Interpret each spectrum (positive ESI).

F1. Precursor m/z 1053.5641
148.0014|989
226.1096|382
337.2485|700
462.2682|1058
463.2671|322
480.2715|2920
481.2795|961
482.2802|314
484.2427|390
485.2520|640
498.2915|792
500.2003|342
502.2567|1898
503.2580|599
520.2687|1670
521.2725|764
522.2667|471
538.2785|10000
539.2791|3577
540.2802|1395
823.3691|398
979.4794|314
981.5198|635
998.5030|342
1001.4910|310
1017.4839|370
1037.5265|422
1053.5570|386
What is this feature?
The ion is C52H90N2NaO14S2+. Much of the strong signal is not assigned to this ion. Eluted at 309 s.

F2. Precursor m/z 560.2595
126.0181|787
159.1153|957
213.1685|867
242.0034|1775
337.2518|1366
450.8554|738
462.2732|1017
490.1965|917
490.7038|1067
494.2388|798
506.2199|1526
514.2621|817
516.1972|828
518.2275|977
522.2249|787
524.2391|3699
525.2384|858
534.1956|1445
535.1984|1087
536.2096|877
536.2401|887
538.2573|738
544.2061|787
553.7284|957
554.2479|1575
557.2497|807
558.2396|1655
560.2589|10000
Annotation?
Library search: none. Formula candidates: C28H38N3O9+ (score 0.13, explains 58%). Precursor loses 2 H2O to 524.2391. Eluted at 305 s.

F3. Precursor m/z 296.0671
59.8976|542
104.1071|10000 = C5H14NO+ choline
105.1086|1322
114.8971|1149
119.0882|682
132.0744|715
147.9960|1019
149.9987|596
150.0166|618
152.0262|726
153.9438|563
158.0927|629
159.9977|682
167.1190|639
169.9891|1669
170.0311|1224
180.9028|1040
184.0691|704
184.0907|585
196.8823|553
212.8490|585
212.9081|553
217.0166|585
228.0422|682
236.9948|4248
244.0035|672
251.0422|563 = C7H17KO5P+ loss of CH3NO
296.0644|2220 = precursor
Best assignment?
[M+K]+ of C8H20NO6P, probably Glycero-3-phosphocholine, C[N+](C)(C)CCOP(=O)([O-])OCC(O)CO. A better scan would help confirm this. Eluted at 15 s.
Candidates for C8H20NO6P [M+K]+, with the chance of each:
  Glycero-3-phosphocholine, C[N+](C)(C)CCOP(=O)([O-])OCC(O)CO: 78%
  none of these: 22%

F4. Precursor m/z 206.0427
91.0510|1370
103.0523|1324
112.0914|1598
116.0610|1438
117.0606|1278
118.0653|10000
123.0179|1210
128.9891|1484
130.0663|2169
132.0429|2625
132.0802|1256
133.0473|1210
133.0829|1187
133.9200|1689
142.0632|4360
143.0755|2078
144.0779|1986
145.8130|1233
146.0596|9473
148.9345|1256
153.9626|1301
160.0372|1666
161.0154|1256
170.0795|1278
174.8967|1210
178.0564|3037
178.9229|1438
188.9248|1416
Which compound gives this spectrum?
Tentative composition C10H8NO4+. A better scan would help confirm this. Much of the strong signal is not assigned to this ion. Eluted at 81 s.

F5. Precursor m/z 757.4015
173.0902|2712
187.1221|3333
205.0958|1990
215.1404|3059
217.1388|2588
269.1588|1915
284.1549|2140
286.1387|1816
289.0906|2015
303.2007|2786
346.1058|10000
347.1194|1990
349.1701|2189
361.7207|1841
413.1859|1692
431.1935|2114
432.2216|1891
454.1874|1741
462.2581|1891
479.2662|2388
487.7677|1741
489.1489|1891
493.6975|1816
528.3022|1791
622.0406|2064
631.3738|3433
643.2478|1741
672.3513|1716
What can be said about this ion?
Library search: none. No confident formula. Eluted at 290 s.

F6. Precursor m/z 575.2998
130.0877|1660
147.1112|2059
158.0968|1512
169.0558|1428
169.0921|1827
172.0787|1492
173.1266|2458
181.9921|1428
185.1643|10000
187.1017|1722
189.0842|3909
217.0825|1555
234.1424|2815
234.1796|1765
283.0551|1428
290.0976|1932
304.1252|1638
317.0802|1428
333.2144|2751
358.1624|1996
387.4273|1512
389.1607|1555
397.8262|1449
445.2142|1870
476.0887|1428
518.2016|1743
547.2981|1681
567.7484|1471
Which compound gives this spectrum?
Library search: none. No confident formula. Fragments with one fitting formula: 158.0968 C11H12N+, 147.1112 C6H15N2O2+. Eluted at 164 s.

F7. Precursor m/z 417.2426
116.0691|1106 = C5H10NO2+
127.0414|803
127.0855|1036 = C6H11N2O+
129.0615|1444
130.0940|1013
136.0613|803
156.1133|2981 = C7H14N3O+
158.0931|2969
175.1172|4353 = C6H15N4O2+
185.0875|1699
197.1334|1396
200.1031|792 = C8H14N3O3+
201.1473|885 = C11H21O3+
212.0397|803 = C6H6N5O4+
215.1351|861
217.0800|943 = C8H13N2O5+
228.1687|897 = C11H22N3O2+
244.0829|815 = C10H14NO6+
271.1751|3701 = C12H23N4O3+
290.2222|803
346.6531|943
355.9149|815
372.8807|826
387.2324|1094 = C16H31N6O5+ loss of CH2O
399.2231|1863
401.2315|1223
415.2452|873
417.2430|10000 = precursor
Annotation?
Ion C17H33N6O6+, likely [M+H]+ of C17H32N6O6; structure open. Likely class: Polypeptides. A better scan would help confirm this. Eluted at 46 s.

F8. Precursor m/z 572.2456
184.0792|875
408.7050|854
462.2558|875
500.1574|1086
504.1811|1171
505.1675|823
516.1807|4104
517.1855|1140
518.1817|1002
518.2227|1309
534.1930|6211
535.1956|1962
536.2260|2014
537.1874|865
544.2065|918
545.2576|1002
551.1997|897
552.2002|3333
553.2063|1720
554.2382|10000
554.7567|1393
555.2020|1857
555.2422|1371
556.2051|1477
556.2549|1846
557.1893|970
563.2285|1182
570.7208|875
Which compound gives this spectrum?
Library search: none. No confident formula. Precursor loses H2O to 554.2382, 2 H2O to 536.2260, C4H8 to 516.1807, C5H8 to 504.1811. Eluted at 307 s.

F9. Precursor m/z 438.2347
73.0965|1055
119.0487|2139 = C8H7O+ (piece *C=Cc1ccc(O)cc1)
120.0811|1633 = C8H10N+
126.0608|1127
129.0994|2327
131.1227|1026
143.1220|1344
147.0427|10000 = C9H7O2+ coumaroyl acylium
148.0479|1287
156.0814|1011 = C11H10N+
166.0810|1661 = C4H12N3O4+
187.1538|1026
203.1150|968
204.0995|8628 = C12H14NO2+ (piece *CCCNC(=O)C=Cc1ccc(O)cc1)
221.1270|1561 = C12H17N2O2+ (piece *NCCCNC(=O)C=Cc1ccc(O)cc1)
232.1134|983 = C17H14N+
249.0708|1098
259.1568|1445
275.1754|2847 = C16H23N2O2+
292.2007|5347 = C16H26N3O2+
299.1056|954
304.1439|954 = C19H18N3O+
321.1891|954
336.1108|954
350.6628|997
391.1542|1055
405.2202|1127
422.3073|968
Annotation?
[M+H]+ of C25H31N3O4, probably Dicoumaroyl Spermidine, O=C(C=Cc1ccc(O)cc1)NCCCCNCCCNC(=O)C=Cc1ccc(O)cc1. Eluted at 230 s.
Candidates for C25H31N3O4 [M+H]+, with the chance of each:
  Dicoumaroyl Spermidine, O=C(C=Cc1ccc(O)cc1)NCCCCNCCCNC(=O)C=Cc1ccc(O)cc1: 78%
  none of these: 22%

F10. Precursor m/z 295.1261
93.0675|1046
111.0676|1174
116.0792|1009
120.0802|10000 = C8H10N+
125.0727|1284
125.9892|1119
130.0491|1009 = C5H8NO3+
131.0664|1487
136.0766|2312 = C8H10NO+
137.0659|991
144.0759|1138
148.0663|1597
151.1114|1248 = C10H15O+
163.0193|1009
164.9920|1467
166.0854|1101 = C9H12NO2+
175.9432|1027
184.0736|1046
186.0914|1266 = C12H12NO+
187.0912|1467
190.9353|1138
201.1981|1321
203.0514|1248
207.0641|1101 = C11H11O4+ loss of C3H8N2O
210.9108|1211
232.0957|1083 = C13H14NO3+ loss of CH5NO2
280.0431|1119
286.9695|1193
Annotation?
[M+H]+ of C14H18N2O5; best candidate, uncertain: Glutamylphenylalanine, NC(CCC(=O)NC(Cc1ccccc1)C(=O)O)C(=O)O. Likely class: Carboxylic acids and derivatives. A better scan would help confirm this. Eluted at 89 s.
Candidates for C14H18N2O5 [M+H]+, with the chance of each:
  Glutamylphenylalanine, NC(CCC(=O)NC(Cc1ccccc1)C(=O)O)C(=O)O: 54%
  none of these: 46%

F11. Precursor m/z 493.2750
129.1016|3086 = C6H13N2O+
147.0761|2854 = C5H11N2O3+
156.0789|2520 = C11H10N+
170.1004|1851
172.9336|1876
173.1239|2236
175.1196|2288
187.1436|3059 = C9H19N2O2+
197.1285|2776 = C10H17N2O2+
199.1230|1851 = C13H15N2+
202.0800|2544 = C7H12N3O4+
203.1035|3032 = C8H15N2O4+
221.0862|2365
251.0711|2211 = C16H11O3+
253.0885|2571
263.1537|1851 = C18H19N2+
265.0839|4910 = C17H13O3+
266.0797|2827 = C16H12NO3+
267.0947|2057
279.1380|2057 = C19H19O2+
327.1337|2031 = C18H19N2O4+
368.2030|1902 = C26H26NO+
379.0860|2108
395.1872|3291 = C25H23N4O+ loss of C3H14O3
422.2173|1902
423.2361|2339 = C24H31N4O3+ loss of C4H6O
491.7100|2108
493.2754|10000 = precursor
Best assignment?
Ion C28H37N4O4+, likely [M+H]+ of C28H36N4O4; structure open. A better scan would help confirm this. Eluted at 197 s.
Candidates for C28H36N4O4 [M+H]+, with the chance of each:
  O=C1C2c3cc(ccc3OC2c2ccc(O)cc2)C2CC(O)=NCCCN1CCCCNCCCN2: 25%
  O=C1CC2NCCCNCCCCN(CCCN1)C(=O)C=Cc1ccc(O)c(c1)Oc1ccc2cc1: 9%
  O=C1CC2NCCCNCCCCN(CCCN1)C(=O)C1c3c(cccc32)OC1c1ccc(O)cc1: 8%
  O=C1CC2NCCCCNCCCN(CCCN1)C(=O)C1c3cc2ccc3OC1c1ccc(O)cc1: 4%
  none of these: 54%

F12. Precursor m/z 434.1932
116.0186|1279
129.0672|1066
145.0702|891
149.0257|978 = C5H9O3S+
155.2025|815
159.0820|10000
160.0877|1505
162.0194|2698
166.8276|803
179.0477|3801
180.0528|1167
185.0984|1104 = C10H17OS+
192.0647|840 = C10H10NO3+
202.1255|3564 = C10H20NOS+
215.0965|840
228.9858|878
242.1840|803 = C12H24N3O2+
244.0991|1041 = C11H18NO3S+
245.0668|1091
251.1420|1004 = C10H23N2O3S+
272.1137|803
287.1423|2822 = C13H23N2O3S+
305.1562|1029 = C14H25O7+
345.6646|853
350.1004|815 = C12H20N3O7S+ loss of C6H12
359.1638|1004 = C16H27N2O5S+ loss of C2H5NO2
384.6671|903
412.2188|828
What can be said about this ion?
Ion C18H32N3O7S+, likely [M+H]+ of C18H31N3O7S; structure open. Likely class: Carboxylic acids and derivatives. A better scan would help confirm this. Eluted at 258 s.
Candidates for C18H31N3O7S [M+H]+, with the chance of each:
  CCCCCC(=O)CCSCC(NC(=O)CCC(N)C(=O)O)C(=O)NCC(=O)O (in silico): 16%
  none of these: 84%

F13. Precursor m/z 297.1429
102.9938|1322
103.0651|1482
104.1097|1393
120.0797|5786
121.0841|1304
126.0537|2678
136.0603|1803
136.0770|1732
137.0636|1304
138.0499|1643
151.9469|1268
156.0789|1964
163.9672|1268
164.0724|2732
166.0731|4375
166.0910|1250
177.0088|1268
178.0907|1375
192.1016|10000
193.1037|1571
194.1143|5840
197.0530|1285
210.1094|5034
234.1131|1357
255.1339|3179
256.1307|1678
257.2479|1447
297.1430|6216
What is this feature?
Tentative composition C14H21N2O5+. A better scan would help confirm this. Eluted at 34 s.

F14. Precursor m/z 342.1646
102.0568|1058
109.0271|462 = C6H5O2+
116.0705|2793 = C5H10NO2+
122.0624|449
127.0392|435 = C6H7O3+
132.0793|609 = C9H10N+
136.0597|616 = C4H10NO4+
137.0870|462
139.0608|462 = C4H11O5+
155.0838|536 = C12H11+
157.0502|455 = C7H9O4+
163.9865|449
164.0069|496
166.0860|1333 = C9H12NO2+
174.0740|435 = C7H12NO4+
181.0970|1018 = C9H13N2O2+
181.9777|556
197.1062|643 = C13H13N2+
199.1058|10000 = C9H15N2O3+
200.1084|1185
201.9839|462
209.1314|482
214.9360|837
223.1062|475 = C11H15N2O3+
227.1014|8447 = C10H15N2O4+
228.1035|931
325.1714|475
337.0968|442
Annotation?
Tentative composition C15H24N3O6+. A better scan would help confirm this. Eluted at 26 s.
Candidates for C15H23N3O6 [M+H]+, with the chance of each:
  Pro-Glu-Pro, O=C(O)CCC(NC(=O)C1CCCN1)C(=O)N1CCCC1C(=O)O: 14%
  none of these: 86%

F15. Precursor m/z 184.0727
79.8779|933
91.0540|7065
95.0481|4453
96.0504|1387
98.9838|7651 = H4O4P+ loss of C5H11N
103.0533|1440
107.0494|4146
109.0644|1293
116.9722|1013
117.0548|947
118.0658|1560
119.0493|7812
120.0505|2773
120.0736|1027
123.0437|10000
124.9995|6426 = C2H6O4P+ loss of C3H9N
126.0007|826
136.0451|894
136.0747|9214
137.0769|3333
143.0078|894
147.0004|880
147.0433|2227
148.0373|2573
163.9712|1160
165.0544|1947
166.0549|1600
184.0713|2773
What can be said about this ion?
The ion is C5H15NO4P+. A better scan would help confirm this. Eluted at 25 s.

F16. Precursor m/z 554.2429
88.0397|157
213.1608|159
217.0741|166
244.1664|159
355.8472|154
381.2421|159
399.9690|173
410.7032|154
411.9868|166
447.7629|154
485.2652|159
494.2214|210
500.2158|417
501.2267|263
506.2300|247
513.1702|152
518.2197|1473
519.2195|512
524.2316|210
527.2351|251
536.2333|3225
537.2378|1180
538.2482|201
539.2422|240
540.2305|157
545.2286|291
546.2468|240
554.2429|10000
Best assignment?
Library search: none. No confident formula. Precursor loses H2O to 536.2333, 2 H2O to 518.2197. Eluted at 300 s.

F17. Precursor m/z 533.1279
110.0727|804
158.9313|740
166.0111|708
179.1254|729
183.1489|1255
195.1121|1073
204.0880|719
212.1399|708
213.1244|1427
217.1064|719 = C10H17O5+
226.1153|762
227.1033|719
241.0857|773 = C15H13O3+
273.1655|708
285.0749|10000 = C16H13O5+
286.0790|977
288.1712|729
290.6835|729
310.1784|1492
321.6816|1159
324.0991|933
345.0874|729
345.8939|751
370.2260|966
384.2534|740
408.1783|729
435.1725|933
459.1888|1052
Which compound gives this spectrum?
Tentative composition C25H25O13+. Eluted at 250 s.

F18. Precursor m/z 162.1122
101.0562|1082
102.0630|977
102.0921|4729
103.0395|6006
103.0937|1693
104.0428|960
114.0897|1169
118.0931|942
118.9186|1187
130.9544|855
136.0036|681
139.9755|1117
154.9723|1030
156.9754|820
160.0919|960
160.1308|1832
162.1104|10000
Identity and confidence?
The ion is C7H16NO3+. Eluted at 19 s.

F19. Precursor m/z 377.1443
115.0856|778 = C5H11N2O+
129.1013|2249 = C6H13N2O+
136.0774|1027
136.9657|703
161.9892|724
172.0853|1990 = C10H10N3+
185.0089|1038 = C7H5O6+
198.0640|1092 = C11H8N3O+
198.1188|724
200.0818|811 = C11H10N3O+
201.0711|800
209.0882|778 = C5H13N4O5+
216.0730|1211
217.0066|703
219.1167|811
234.0731|789
243.0872|10000
244.0876|1481 = C16H10N3+
245.0878|746 = C8H13N4O5+
246.1082|757 = C9H16N3O5+
248.1418|714
250.0013|746
254.1558|1049
302.1581|789
305.1094|703 = C15H17N2O5+ loss of C2H4N2O
335.1613|1157
353.3885|886
377.1452|1946 = precursor
Best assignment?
[M+H]+ of C17H20N4O6; best candidate, uncertain: Riboflavin, Cc1cc2nc3c(=O)[nH]c(=O)nc-3n(CC(O)C(O)C(O)CO)c2cc1C. Likely class: Pteridines and derivatives. Eluted at 169 s.
Candidates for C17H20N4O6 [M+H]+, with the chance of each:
  Riboflavin, Cc1cc2nc3c(=O)[nH]c(=O)nc-3n(CC(O)C(O)C(O)CO)c2cc1C: 68%
  Cc1cc2nc(-c3nnco3)c(=O)n(CC(O)C(O)C(O)CO)c2cc1C: 8%
  Cc1cc2nc3[nH]c(=O)n(CC(O)C(O)C(O)CO)c(=O)c3nc2cc1C: 5%
  Cc1cc2nc3c(=O)[nH]c(=O)[nH]c3nc2cc1CCC(O)C(O)C(O)CO: 3%
  none of these: 16%

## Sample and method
Sample origin: Mus musculus
Instrument: maXis
Preparation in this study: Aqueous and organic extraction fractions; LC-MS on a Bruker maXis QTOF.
Extract: aqueous
Project: Mouse dataset
